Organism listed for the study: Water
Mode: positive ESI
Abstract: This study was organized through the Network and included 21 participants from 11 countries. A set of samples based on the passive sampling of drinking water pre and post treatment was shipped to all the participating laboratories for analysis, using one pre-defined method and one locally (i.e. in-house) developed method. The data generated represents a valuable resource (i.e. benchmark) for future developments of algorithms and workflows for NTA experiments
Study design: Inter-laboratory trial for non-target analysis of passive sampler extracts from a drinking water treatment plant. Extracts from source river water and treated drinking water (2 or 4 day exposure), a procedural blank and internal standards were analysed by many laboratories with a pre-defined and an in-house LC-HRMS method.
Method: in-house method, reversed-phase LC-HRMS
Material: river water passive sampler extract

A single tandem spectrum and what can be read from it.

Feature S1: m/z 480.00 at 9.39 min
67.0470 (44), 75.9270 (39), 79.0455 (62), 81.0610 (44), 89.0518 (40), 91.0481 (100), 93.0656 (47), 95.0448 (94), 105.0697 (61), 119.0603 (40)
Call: Likely inorganic or metal-containing ion. This scan alone may not settle the call.
